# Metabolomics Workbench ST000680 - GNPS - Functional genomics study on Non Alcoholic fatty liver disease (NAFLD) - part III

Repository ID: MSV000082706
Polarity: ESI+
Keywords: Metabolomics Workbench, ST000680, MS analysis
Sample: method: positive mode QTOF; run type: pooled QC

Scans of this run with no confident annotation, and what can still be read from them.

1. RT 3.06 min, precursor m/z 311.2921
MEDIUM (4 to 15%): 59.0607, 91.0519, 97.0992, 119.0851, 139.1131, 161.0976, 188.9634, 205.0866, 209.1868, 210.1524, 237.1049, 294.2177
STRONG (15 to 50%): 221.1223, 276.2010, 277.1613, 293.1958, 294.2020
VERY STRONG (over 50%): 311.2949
Ion formula C20H39O2+; adduct and structure open. Possibly formed in the source.

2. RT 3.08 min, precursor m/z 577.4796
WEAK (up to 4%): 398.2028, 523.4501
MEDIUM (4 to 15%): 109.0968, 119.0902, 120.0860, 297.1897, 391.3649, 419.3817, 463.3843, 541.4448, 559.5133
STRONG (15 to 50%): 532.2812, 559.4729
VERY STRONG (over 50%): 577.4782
Ion formula probably C36H65O5+.

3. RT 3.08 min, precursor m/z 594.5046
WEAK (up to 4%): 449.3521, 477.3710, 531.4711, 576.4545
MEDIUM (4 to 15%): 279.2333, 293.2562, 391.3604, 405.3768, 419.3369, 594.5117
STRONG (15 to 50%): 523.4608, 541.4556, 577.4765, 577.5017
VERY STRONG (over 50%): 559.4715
Ranked ion formulas (unconfirmed): C34H69NNaO5+ (score 0.10, explains 63%). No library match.
